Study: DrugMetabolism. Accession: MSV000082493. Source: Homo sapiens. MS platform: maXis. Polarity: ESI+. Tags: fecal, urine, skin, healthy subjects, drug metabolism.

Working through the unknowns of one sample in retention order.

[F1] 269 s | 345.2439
97.103 | 13
123.104 | 9
123.122 | 15
133.026 | 13 C8H5O2+
133.068 | 18
149.060 | 11 C9H9O2+
151.039 | 100 C8H7O3+
191.081 | 9
193.089 | 13
207.110 | 9
263.162 | 11 C16H23O3+
327.169 | 14
327.229 | 33 C22H31O2+
328.236 | 10
Annotation: C22H33O3+; most likely C22H32O3 as [M+H]+. No structure assigned. (p = 0.76).
Possible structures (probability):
anacardic acid diene, CCCC=CCC=CCCCCCCCc1cccc(O)c1C(=O)O as [M+H]+ 0.22
2-hydroxy-6-pentadec-8-ynylbenzoic acid, CCCCCCC#CCCCCCCCc1cccc(O)c1C(=O)O as [M+H]+ 0.06
6-((Z)-14-hydroxypentadec-8-en-1-yl)salicylic acid, CC(O)CCCCC=CCCCCCCCc1cccc(O)c1C(=O)O as [M+H-H2O]+ 0.04
not listed 0.68

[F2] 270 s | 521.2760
133.033 | 28
151.039 | 100 C8H7O3+
159.027 | 14 C6H7O5+
159.079 | 24 C11H11O+
173.064 | 15
173.096 | 19 C12H13O+
179.179 | 15 C13H23+
240.157 | 14
309.224 | 28 C15H33O6+
327.230 | 38 C22H31O2+
328.228 | 27
345.240 | 48 C22H33O3+
468.243 | 15
505.270 | 15
Annotation: C28H41O9+; most likely C28H40O9 as [M+H]+. No structure assigned. Another ion of the same compound would help confirm this. (p = 0.80)

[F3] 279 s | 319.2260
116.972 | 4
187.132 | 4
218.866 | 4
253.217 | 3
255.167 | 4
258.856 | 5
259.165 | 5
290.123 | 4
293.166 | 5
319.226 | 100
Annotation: Best ion formula, uncertain: C18H32NaO3+. Another ion of the same compound would help confirm this.

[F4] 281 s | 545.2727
85.102 | 3 C6H13+
176.003 | 2
199.021 | 7
211.983 | 2
301.139 | 2
349.256 | 4 C18H37O6+
365.084 | 2
369.241 | 26
370.249 | 8
371.254 | 2
412.426 | 2
507.136 | 2
510.717 | 2
545.273 | 100 C28H42NaO9+ precursor
Annotation: Best ion formula, uncertain: C28H42NaO9+. (p = 0.55)

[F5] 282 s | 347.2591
131.086 | 8 C10H11+
133.029 | 29 C8H5O2+
147.068 | 5
151.039 | 100 C8H7O3+
161.061 | 14 C10H9O2+
161.096 | 7 C11H13O+
162.062 | 5
195.126 | 5
219.180 | 6
291.067 | 6
311.245 | 6
329.254 | 20
345.235 | 5
347.261 | 30
Annotation: [M+H]+ of C22H34O3; a weak lead is Ginkgolic acid, CCCCCCC=CCCCCCCCc1cccc(O)c1C(=O)O or something close to it. (p = 0.56).
Possible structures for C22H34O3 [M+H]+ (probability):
Ginkgolic acid, CCCCCCC=CCCCCCCCc1cccc(O)c1C(=O)O 0.26
6-((Z)-pentadec-10-en-1-yl)salicylic acid, CCCCC=CCCCCCCCCCc1cccc(O)c1C(=O)O 0.04
not listed 0.70

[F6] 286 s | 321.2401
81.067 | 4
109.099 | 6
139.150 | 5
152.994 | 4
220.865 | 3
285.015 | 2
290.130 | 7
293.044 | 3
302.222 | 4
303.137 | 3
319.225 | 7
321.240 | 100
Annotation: Best ion formula, uncertain: C20H33O3+. This scan alone may not settle the call.

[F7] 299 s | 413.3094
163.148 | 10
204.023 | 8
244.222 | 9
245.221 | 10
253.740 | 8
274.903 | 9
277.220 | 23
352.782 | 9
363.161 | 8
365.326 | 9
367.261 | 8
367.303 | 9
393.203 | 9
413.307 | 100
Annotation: Best ion formula, uncertain: C27H41O3+. This scan alone may not settle the call.

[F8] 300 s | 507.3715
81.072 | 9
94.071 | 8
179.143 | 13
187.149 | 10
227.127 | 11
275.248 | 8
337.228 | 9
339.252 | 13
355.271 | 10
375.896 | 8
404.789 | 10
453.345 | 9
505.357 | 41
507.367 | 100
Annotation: Best ion formula, uncertain: C30H51O6+. This scan alone may not settle the call.

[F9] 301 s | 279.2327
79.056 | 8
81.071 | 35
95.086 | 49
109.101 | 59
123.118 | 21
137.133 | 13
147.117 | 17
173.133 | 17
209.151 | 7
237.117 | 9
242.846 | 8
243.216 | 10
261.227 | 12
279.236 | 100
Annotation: Formula candidates: C18H31O2+, score 0.63. If C18H31O2+: fragments: 209.151 C13H21O2+, 147.117 C11H15+, 137.133 C10H17+, 109.101 C8H13+, 95.086 C7H11+, 81.071 C6H9+.

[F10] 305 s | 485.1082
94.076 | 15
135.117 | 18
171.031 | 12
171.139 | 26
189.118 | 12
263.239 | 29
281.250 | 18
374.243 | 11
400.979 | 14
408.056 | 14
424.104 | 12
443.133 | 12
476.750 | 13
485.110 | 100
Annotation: Best ion formula, uncertain: C23H21F3N2NaO3S+. Another ion of the same compound would help confirm this.

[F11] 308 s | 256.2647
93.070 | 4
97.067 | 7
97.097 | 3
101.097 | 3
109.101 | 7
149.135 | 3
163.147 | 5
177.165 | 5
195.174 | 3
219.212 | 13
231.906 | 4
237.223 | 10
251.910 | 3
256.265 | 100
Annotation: Best ion formula, uncertain: C16H34NO+. This scan alone may not settle the call.

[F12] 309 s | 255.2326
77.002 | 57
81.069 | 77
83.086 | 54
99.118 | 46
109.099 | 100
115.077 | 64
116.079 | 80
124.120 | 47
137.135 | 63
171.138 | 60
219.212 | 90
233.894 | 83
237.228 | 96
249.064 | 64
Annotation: Neutral losses: 2 H2O to 219.212. By mass alone: 99.118 C7H15+, 83.086 C6H11+.

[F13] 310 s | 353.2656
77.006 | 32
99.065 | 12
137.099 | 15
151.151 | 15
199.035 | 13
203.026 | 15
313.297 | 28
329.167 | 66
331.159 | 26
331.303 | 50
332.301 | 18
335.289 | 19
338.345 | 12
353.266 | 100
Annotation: Best ion formula, uncertain: C19H38NaO4+. Another ion of the same compound would help confirm this. Much of the strong signal is not assigned to this ion.

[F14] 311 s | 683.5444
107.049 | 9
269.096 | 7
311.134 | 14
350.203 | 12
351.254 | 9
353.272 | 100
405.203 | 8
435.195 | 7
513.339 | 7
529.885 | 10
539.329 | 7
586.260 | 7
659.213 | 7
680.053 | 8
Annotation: The ion is C38H76NaO8+. This scan alone may not settle the call.

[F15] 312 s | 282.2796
81.070 | 9 C6H9+
85.063 | 5 C5H9O+
97.102 | 10 C7H13+
109.100 | 5 C8H13+
111.082 | 5
111.121 | 7
114.092 | 7 C6H12NO+
121.101 | 8 C9H13+
142.121 | 4 C8H16NO+
212.199 | 6 C13H26NO+
247.244 | 13
248.247 | 6
265.252 | 22 C18H33O+
282.280 | 100 C18H36NO+ precursor
Annotation: Tentatively the lipid FA 18:1 amide (C18H35NO, [M+H]+). (p = 0.53)

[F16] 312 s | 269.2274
81.069 | 31 C6H9+
93.070 | 14 C7H9+
95.086 | 19 C7H11+
107.082 | 11
121.101 | 16 C9H13+
145.106 | 13
147.118 | 12 C11H15+
175.153 | 15
185.134 | 12
187.149 | 12 C14H19+
201.162 | 13 C15H21+
214.173 | 13
239.182 | 12
269.227 | 100 C20H29+ precursor
Annotation: Best ion formula, uncertain: C20H29+. (p = 0.66).
Possible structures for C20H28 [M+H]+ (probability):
Anhydrovitamin A, C=CC(C)=CC=CC(C)=CC=C1C(C)=CCCC1(C)C 0.25
not listed 0.75

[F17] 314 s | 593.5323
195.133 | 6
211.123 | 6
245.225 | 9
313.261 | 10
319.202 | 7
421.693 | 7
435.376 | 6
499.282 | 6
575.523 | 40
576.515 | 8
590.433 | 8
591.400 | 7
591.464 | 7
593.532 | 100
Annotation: Neutral losses: H2O to 575.523.

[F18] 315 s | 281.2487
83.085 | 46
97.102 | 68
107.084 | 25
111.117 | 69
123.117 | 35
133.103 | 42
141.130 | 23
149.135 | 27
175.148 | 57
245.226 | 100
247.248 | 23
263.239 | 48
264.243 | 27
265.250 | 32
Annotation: The ion is C18H33O2+.

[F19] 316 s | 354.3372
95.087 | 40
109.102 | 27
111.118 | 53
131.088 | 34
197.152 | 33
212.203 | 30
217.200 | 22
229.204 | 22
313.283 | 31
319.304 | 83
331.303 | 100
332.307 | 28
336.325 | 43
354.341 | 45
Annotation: Best ion formula, uncertain: C22H44NO2+.

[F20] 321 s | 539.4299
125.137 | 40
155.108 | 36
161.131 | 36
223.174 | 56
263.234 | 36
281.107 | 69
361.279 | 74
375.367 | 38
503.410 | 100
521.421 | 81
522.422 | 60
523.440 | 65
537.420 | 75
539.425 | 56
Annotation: Best ion formula, uncertain: C32H59O6+. This scan alone may not settle the call.

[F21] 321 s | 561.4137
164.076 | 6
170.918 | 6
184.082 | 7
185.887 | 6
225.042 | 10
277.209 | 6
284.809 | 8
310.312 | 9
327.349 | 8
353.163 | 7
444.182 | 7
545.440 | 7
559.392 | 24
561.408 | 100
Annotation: Best ion formula, uncertain: C34H57O6+. This scan alone may not settle the call.

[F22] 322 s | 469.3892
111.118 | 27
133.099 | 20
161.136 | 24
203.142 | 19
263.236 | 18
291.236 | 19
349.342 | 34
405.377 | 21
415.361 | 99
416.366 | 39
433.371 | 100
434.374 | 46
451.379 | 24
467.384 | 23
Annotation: Best ion formula, uncertain: C28H53O5+.

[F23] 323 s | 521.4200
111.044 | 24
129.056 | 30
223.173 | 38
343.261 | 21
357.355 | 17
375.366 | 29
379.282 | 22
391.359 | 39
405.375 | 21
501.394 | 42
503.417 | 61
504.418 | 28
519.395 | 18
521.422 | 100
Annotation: Best ion formula, uncertain: C32H57O5+. This scan alone may not settle the call.

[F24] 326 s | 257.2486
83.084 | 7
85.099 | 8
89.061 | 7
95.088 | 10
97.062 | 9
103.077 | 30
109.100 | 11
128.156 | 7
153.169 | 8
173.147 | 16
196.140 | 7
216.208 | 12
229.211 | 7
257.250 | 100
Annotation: No annotation.

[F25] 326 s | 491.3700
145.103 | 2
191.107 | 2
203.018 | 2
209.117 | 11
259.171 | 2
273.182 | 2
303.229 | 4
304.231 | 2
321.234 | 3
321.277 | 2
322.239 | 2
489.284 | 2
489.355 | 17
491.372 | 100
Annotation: Best ion formula, uncertain: C30H51O5+. This scan alone may not settle the call.

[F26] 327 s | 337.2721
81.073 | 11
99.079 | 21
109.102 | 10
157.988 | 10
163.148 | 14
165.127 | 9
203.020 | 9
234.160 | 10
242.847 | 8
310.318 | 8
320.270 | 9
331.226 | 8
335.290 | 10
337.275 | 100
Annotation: By mass alone: 163.148 C12H19+, 109.102 C8H13+.

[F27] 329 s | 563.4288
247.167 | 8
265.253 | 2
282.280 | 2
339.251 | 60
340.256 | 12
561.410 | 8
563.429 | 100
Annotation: Best ion formula, uncertain: C32H60NaO6+. (p = 0.59)

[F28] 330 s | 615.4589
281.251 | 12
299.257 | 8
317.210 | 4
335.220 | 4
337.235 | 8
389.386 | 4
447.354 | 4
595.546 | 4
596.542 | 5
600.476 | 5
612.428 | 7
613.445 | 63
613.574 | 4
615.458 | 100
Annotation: Best ion formula, uncertain: C36H64NaO6+. This scan alone may not settle the call.

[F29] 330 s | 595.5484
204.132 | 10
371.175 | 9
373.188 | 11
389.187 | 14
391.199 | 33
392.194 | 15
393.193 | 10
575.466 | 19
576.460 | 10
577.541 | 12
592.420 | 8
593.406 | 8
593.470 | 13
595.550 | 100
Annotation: Not annotated.
